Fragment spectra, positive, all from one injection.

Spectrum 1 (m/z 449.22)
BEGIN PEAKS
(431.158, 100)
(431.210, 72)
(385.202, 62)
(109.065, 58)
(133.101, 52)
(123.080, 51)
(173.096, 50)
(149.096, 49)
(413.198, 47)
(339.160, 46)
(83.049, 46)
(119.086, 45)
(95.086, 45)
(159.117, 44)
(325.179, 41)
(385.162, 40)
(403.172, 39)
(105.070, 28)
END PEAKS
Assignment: Small ions: 159.117 C12H15+, 149.096 C10H13O+, 133.101 C10H13+, 123.080 C8H11O+, 119.086 C9H11+, 109.065 C7H9O+, 105.070 C8H9+, 95.086 C7H11+, 83.049 C5H7O+. No confident formula. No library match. Retention 6.4 min.

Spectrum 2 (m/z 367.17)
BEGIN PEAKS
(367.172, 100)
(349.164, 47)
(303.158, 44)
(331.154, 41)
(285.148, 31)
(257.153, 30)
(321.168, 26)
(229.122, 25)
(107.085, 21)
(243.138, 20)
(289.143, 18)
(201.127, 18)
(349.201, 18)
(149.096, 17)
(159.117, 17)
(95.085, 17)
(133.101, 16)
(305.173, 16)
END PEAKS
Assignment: Small ions: 159.117 C12H15+, 149.096 C10H13O+, 133.101 C10H13+, 107.085 C8H11+, 95.085 C7H11+. No confident formula. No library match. Retention 6.4 min.

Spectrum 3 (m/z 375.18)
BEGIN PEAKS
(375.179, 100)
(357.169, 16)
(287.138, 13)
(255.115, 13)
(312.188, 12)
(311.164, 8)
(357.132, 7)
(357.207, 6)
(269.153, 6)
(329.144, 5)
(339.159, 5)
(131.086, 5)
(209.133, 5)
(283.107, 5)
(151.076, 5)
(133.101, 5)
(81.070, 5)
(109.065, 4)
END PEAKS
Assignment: Small ions: 151.076 C9H11O2+, 133.101 C10H13+, 131.086 C10H11+, 109.065 C7H9O+, 81.070 C6H9+. No confident formula. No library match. Retention 6.4 min.

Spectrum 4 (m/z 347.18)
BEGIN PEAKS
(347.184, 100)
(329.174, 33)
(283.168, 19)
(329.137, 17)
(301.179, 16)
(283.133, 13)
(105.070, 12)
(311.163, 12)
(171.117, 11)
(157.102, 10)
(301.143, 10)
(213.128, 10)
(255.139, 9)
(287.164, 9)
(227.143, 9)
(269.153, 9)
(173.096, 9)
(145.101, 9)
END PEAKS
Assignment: Reads as calcium adduct ion (CaC15H33NO3S+). Estimated probability 0.51. Retention 6.4 min.

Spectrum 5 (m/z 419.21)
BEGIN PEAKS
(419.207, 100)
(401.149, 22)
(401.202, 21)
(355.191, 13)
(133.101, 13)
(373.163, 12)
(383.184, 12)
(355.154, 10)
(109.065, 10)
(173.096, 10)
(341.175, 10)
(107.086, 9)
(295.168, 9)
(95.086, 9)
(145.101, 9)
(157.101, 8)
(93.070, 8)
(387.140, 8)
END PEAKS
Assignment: Small ions: 157.101 C12H13+, 145.101 C11H13+, 133.101 C10H13+, 109.065 C7H9O+, 107.086 C8H11+, 95.086 C7H11+, 93.070 C7H9+. No confident formula. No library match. Retention 6.4 min.

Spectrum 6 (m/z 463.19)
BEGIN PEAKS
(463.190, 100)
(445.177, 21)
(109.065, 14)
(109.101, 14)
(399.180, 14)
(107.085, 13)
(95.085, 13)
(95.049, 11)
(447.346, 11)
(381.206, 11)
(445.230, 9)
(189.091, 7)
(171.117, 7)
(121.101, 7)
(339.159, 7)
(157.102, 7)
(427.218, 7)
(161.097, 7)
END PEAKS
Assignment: Small ions: 171.117 C13H15+, 157.102 C12H13+, 121.101 C9H13+, 109.101 C8H13+, 109.065 C7H9O+, 107.085 C8H11+, 95.085 C7H11+, 95.049 C6H7O+. No confident formula. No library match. Retention 6.4 min.

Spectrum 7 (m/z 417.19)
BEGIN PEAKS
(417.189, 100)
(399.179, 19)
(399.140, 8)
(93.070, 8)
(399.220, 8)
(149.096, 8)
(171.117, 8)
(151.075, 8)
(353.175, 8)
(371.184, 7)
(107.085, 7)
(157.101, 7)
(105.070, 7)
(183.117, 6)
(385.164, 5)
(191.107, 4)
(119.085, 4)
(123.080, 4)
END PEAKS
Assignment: Small ions: 171.117 C13H15+, 157.101 C12H13+, 149.096 C10H13O+, 123.080 C8H11O+, 119.085 C9H11+, 107.085 C8H11+, 105.070 C8H9+, 93.070 C7H9+. No confident formula. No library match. Retention 6.5 min.

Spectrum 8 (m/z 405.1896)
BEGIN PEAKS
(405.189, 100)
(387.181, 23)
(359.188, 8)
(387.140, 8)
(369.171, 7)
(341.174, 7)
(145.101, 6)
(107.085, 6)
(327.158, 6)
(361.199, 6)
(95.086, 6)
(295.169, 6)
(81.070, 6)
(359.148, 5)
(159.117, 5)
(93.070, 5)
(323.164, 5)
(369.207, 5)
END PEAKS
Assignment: Small ions: 159.117 C12H15+, 145.101 C11H13+, 107.085 C8H11+, 95.086 C7H11+, 93.070 C7H9+, 81.070 C6H9+. No confident formula. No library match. Retention 6.5 min.

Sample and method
Source given for the study: environmental samples
Acquired on: Q Exactive
Study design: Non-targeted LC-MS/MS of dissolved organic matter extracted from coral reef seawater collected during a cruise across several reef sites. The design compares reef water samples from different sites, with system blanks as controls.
Preparation in this study: Seawater dissolved organic matter extracted by solid phase extraction on PPL cartridges; analysed by LC-MS/MS on a Q Exactive.
This injection: material: coral reef seawater dissolved organic matter; setting: coral reef; extract: PPL solid phase extraction
Data set: Coral Reef DOM - HRAMP
